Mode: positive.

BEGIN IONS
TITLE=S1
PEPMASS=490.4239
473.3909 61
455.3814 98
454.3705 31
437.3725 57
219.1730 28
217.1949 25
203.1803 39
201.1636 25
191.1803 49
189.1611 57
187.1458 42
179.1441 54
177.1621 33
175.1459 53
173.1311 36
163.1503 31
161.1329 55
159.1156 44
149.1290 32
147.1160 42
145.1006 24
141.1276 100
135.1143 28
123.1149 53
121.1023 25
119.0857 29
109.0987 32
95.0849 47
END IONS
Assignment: Ion formula probably C31H56NO3+. Eluted at 811 s.

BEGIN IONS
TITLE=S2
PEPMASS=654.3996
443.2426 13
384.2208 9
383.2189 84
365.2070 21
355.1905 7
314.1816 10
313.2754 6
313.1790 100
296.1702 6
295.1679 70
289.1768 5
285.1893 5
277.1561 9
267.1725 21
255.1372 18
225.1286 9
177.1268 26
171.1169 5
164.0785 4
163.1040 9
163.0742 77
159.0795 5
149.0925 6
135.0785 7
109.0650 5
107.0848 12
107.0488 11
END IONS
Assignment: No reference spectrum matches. No formula scored well. Small ions: 107.0848 C8H11+, 107.0488 C7H7O+. Eluted at 814 s.

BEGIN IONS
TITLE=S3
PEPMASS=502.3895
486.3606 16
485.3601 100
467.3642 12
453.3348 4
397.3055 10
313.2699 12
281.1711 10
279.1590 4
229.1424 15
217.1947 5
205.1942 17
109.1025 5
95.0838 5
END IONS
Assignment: Ion formula probably C31H52NO4+. (p = 0.54). Eluted at 822 s.
Assigned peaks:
- 485.3601 C31H49O4+ loss of NH3
- 453.3348 C30H45O3+ loss of CH7NO
- 229.1424 C12H21O4+
- 217.1947 C16H25+
- 205.1942 C15H25+

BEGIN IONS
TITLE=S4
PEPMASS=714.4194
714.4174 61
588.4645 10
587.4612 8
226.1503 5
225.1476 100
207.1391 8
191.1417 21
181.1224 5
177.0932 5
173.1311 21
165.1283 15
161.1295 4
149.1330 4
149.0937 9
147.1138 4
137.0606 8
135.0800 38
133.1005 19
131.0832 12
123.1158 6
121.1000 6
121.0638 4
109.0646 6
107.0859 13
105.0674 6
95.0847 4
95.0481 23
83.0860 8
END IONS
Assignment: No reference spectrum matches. No formula scored well. Small ions: 173.1311 C13H17+, 135.0800 C9H11O+, 123.1158 C9H15+, 109.0646 C7H9O+. Eluted at 827 s.

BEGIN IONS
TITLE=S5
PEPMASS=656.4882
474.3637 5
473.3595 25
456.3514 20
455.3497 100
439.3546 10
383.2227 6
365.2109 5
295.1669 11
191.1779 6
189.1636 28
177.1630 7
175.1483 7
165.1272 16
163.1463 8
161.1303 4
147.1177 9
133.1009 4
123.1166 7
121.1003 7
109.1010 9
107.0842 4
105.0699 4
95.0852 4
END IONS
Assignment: C40H66NO6+; most likely C40H62O6 as [M+NH4]+. No structure assigned. Likely class: Prenol lipids. (p = 0.85). Eluted at 823 s.
Assigned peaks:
- 473.3595 C30H49O4+ loss of C10H17NO2
- 455.3497 C30H47O3+
- 439.3546 C30H47O2+
- 295.1669 C20H23O2+
- 191.1779 C14H23+
- 189.1636 C14H21+
- 177.1630 C13H21+
- 165.1272 C11H17O+
- 163.1463 C12H19+
- 123.1166 C9H15+
- 109.1010 C8H13+
- 107.0842 C8H11+
- 105.0699 C8H9+
- 95.0852 C7H11+

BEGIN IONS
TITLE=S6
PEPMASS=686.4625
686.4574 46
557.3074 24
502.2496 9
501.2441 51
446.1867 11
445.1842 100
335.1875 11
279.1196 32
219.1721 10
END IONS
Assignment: C40H64NO8+; most likely C40H60O8 as [M+NH4]+. No structure assigned. (p = 0.74). Eluted at 816 s.
Structure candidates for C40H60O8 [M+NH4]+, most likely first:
- CC(C)(C)c1cc(CCC(=O)OCC2(COC(=O)CCc3cc(C(C)(C)C)c(O)c(C(C)(C)C)c3)COCOC2)cc(C(C)(C)C)c1O (in silico), p=0.17
- none of these, p=0.83
Assigned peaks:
- 686.4574 precursor
- 557.3074 C32H45O8+ loss of C8H19N
- 501.2441 C28H37O8+ loss of C12H27N
- 445.1842 C24H29O8+
- 335.1875 C22H25NO2+•
- 219.1721 C15H23O+

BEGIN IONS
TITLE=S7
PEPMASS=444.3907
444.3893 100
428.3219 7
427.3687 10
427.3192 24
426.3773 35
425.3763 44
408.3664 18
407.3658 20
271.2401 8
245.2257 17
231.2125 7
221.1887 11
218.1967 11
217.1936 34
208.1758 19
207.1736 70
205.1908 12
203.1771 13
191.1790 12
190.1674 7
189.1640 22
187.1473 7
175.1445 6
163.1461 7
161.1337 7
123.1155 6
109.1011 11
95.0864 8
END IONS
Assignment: C30H51O2+; most likely C30H50O2 as [M+H]+. No structure assigned. What was isolated is the M+1 isotope of that ion. (p = 0.88). Eluted at 815 s.

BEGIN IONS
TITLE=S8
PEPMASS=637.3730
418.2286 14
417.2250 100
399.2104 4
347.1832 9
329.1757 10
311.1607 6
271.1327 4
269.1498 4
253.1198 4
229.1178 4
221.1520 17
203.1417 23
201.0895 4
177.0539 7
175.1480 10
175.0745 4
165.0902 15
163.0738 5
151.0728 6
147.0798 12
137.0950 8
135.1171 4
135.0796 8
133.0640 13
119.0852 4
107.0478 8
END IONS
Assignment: Ion formula probably C38H53O8+. (p = 0.57). Eluted at 812 s.
Assigned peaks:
- 417.2250 C24H33O6+
- 347.1832 C20H27O5+
- 271.1327 C17H19O3+
- 253.1198 C17H17O2+
- 221.1520 C14H21O2+
- 203.1417 C14H19O+
- 201.0895 C13H13O2+
- 177.0539 C10H9O3+
- 175.1480 C13H19+
- 175.0745 C11H11O2+
- 165.0902 C10H13O2+
- 163.0738 C10H11O2+
- 147.0798 C10H11O+
- 137.0950 C9H13O+
- 135.0796 C9H11O+
- 133.0640 C9H9O+
- 119.0852 C9H11+
- 107.0478 C7H7O+

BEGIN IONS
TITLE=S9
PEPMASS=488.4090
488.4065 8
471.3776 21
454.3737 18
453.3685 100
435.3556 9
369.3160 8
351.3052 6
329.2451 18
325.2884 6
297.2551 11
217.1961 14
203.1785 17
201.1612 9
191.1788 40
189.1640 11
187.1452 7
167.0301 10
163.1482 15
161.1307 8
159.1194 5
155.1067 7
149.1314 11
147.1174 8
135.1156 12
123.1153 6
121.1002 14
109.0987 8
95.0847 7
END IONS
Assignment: Ion formula probably C31H54NO3+. Another ion of the same compound would help confirm this. (p = 0.60). Eluted at 819 s.
Assigned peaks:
- 488.4065 precursor
- 453.3685 C31H49O2+ loss of H2O + NH3
- 329.2451 C22H33O2+ loss of C9H21NO
- 325.2884 C24H37+ loss of C7H17NO3
- 297.2551 C22H33+ loss of C9H21NO3
- 203.1785 C15H23+
- 191.1788 C14H23+
- 163.1482 C12H19+
- 155.1067 C9H15O2+
- 149.1314 C11H17+
- 135.1156 C10H15+
- 123.1153 C9H15+
- 95.0847 C7H11+

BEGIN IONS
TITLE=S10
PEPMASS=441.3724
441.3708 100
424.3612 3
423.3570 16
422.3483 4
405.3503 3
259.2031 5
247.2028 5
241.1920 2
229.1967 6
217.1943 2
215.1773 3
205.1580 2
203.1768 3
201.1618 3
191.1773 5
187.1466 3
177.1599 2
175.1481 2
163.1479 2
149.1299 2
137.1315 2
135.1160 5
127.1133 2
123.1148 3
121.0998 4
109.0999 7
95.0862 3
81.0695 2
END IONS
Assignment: The ion is C30H49O2+. This scan alone may not settle the call. Eluted at 821 s.

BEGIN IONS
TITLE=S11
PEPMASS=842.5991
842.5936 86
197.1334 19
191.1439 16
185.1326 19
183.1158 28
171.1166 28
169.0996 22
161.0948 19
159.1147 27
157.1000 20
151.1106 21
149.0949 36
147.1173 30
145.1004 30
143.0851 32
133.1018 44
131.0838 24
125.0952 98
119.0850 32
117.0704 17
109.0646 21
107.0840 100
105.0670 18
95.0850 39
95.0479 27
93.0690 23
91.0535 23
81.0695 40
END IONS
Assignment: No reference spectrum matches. No formula scored well. Small ions: 171.1166 C13H15+, 169.0996 C13H13+, 157.1000 C12H13+, 145.1004 C11H13+, 143.0851 C11H11+, 119.0850 C9H11+, 109.0646 C7H9O+, 95.0850 C7H11+, 93.0690 C7H9+, 91.0535 C7H7+, 81.0695 C6H9+. Possible markers: 91.0535 (benzyl or tropylium). Eluted at 823 s.

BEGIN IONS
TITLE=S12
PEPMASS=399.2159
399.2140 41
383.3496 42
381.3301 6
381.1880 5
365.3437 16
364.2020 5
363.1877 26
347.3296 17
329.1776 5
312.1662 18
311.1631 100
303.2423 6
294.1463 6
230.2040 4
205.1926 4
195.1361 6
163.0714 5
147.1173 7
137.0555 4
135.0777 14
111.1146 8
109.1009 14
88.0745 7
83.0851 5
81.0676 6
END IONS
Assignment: Ion formula probably C24H31O5+. Eluted at 817 s.

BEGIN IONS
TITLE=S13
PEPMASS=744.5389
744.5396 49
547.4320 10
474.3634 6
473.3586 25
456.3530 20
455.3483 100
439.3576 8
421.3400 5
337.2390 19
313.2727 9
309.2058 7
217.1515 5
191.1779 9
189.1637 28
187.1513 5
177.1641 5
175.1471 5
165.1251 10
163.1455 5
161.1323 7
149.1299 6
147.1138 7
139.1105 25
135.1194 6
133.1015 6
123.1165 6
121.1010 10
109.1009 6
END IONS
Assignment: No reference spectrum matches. No formula scored well. Small ions: 123.1165 C9H15+, 109.1009 C8H13+. Eluted at 813 s.

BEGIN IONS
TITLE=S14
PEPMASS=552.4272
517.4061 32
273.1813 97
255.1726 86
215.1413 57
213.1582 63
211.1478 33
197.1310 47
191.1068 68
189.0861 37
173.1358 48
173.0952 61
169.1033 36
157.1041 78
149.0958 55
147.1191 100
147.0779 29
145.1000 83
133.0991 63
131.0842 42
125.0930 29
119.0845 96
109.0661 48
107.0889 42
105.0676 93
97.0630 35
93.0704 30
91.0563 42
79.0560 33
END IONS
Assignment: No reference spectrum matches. No formula scored well. Small ions: 149.0958 C10H13O+, 145.1000 C11H13+, 131.0842 C10H11+, 119.0845 C9H11+. Eluted at 826 s.

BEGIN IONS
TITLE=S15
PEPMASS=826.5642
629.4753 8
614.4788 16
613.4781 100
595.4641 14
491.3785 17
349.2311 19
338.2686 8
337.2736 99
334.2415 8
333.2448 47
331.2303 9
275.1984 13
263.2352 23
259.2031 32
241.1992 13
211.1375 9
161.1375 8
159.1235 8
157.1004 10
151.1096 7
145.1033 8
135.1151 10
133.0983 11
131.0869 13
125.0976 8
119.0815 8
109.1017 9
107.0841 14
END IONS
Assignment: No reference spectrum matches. No formula scored well. Small ions: 157.1004 C12H13+. Eluted at 816 s.

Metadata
Species: Euphorbia amygdaloides
Acquired on: Maxis II q-TOF
Preparation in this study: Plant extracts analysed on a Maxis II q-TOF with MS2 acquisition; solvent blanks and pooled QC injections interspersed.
Dataset: Various plant parts
Keywords: Euphorbia, LC-MS
Repository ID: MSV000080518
